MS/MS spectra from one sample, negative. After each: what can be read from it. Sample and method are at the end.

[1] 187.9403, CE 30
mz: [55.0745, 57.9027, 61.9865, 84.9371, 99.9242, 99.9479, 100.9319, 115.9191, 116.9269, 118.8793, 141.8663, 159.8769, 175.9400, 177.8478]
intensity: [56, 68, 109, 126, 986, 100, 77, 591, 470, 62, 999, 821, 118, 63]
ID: Reads as inorganic or metal-containing ion. Observed at 300 s.

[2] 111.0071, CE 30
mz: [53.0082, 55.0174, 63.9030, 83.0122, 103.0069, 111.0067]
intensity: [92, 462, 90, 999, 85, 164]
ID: Ion C5H3O3-, likely [M-H]- of C5H4O3; structure open. Observed at 304 s.
Candidates for C5H4O3 [M-H]-, with the chance of each: 7% 3-hydroxy-2H-pyran-2-one, O=c1occcc1O | 4% 3-Hydroxy-4H-pyran-4-one, O=c1ccocc1O | 89% other

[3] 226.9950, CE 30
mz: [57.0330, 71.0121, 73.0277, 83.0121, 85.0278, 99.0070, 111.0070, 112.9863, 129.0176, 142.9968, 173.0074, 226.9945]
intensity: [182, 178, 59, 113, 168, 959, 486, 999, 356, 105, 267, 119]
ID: Ion C6H8ClO7-, likely [M-H]- of C6H9ClO7; structure open. Observed at 306 s.
Candidates, with the chance of each: 8% O=C1OC(C(O)CO)C2(O)OC12O as [M+Cl]- | 7% 5-[(1S)-1,2-dihydroxyethyl]-4-hydroperoxyoxolane-2,3-dione, O=C1OC(C(O)CO)C(OO)C1=O as [M+Cl]- | 6% 5-[(1S)-1,2-dihydroxyethyl]-3,3-dihydroxyoxolane-2,4-dione, O=C1OC(C(O)CO)C(=O)C1(O)O as [M+Cl]- | 4% O=C(O)C(O)C(O)C(Cl)C(O)C(=O)O as [M-H]- (in silico) | 75% other

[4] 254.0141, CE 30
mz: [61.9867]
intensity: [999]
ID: Reads as inorganic or metal-containing ion. Observed at 304 s.

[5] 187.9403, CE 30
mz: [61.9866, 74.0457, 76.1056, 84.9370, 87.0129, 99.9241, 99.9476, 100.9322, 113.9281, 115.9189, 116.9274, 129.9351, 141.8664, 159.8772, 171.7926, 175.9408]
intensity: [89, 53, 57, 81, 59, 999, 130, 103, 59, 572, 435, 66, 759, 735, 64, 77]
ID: Reads as inorganic or metal-containing ion. Observed at 306 s.

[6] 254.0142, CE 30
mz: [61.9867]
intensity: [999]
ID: Reads as inorganic or metal-containing ion. Observed at 301 s.

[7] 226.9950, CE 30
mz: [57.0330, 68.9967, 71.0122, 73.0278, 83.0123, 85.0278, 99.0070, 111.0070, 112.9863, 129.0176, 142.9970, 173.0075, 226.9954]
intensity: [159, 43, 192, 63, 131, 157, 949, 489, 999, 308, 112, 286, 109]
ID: Ion C6H8ClO7-, likely [M-H]- of C6H9ClO7; structure open. Observed at 302 s.
Candidates, with the chance of each: 8% O=C1OC(C(O)CO)C2(O)OC12O as [M+Cl]- | 7% 5-[(1S)-1,2-dihydroxyethyl]-4-hydroperoxyoxolane-2,3-dione, O=C1OC(C(O)CO)C(OO)C1=O as [M+Cl]- | 6% 5-[(1S)-1,2-dihydroxyethyl]-3,3-dihydroxyoxolane-2,4-dione, O=C1OC(C(O)CO)C(=O)C1(O)O as [M+Cl]- | 4% O=C(O)C(O)C(O)C(Cl)C(O)C(=O)O as [M-H]- (in silico) | 75% other

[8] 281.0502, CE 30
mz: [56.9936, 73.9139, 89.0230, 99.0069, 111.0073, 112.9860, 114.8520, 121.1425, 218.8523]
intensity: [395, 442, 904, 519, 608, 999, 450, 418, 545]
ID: Best ion formula, uncertain: C9H13O10-. Observed at 302 s.
Candidates for C9H14O10 [M-H]-, with the chance of each: 16% O=C(O)C(OC1C(O)OC(CO)C(O)C1O)C(=O)O | 6% O=C(O)C(C(=O)O)C(=O)C(O)C(O)C(O)C(O)CO | 78% other

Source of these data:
Organism: Homo sapiens
Mass spectrometer: Thermo Q Exactive Plus Orbitrap
Study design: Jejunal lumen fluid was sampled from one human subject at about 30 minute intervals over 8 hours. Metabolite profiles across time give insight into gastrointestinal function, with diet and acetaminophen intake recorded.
Run details: method: HILIC, negative mode; material: jejunum lumen supernatant; time: time point 1; factor: Time point 1
Dataset: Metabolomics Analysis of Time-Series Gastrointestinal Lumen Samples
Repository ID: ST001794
